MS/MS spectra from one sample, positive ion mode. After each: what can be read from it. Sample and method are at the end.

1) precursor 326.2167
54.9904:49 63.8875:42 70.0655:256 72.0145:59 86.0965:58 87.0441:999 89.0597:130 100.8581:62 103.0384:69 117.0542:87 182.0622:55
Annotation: Composition C14H32NO7+; not identified further. A better scan would help confirm this. Confidence 0.92. Retention time: 141 s.
Fragment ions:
117.0542 = C5H9O3+
103.0384 = C4H7O3+
89.0597 = C4H9O2+
87.0441 = C4H7O2+

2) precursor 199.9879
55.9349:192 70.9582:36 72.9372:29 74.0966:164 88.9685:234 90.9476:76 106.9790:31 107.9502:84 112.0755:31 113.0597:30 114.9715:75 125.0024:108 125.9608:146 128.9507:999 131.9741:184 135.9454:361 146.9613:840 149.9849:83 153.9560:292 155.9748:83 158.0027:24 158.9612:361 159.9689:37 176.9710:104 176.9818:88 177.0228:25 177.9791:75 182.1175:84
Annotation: Reads as inorganic or metal-containing ion. Confidence 0.80. Retention time: 141 s.

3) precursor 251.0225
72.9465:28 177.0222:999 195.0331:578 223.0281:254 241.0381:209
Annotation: Reads as calcium adduct ion (CaC10H11O5+). Confidence 0.95. Retention time: 141 s.

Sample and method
Source: Homo sapiens
Mass spectrometer: Q Exactive
Time: 10:00 h
Extract: 80% methanol
Material: saliva
Data set: SEED - Saliva Dataset
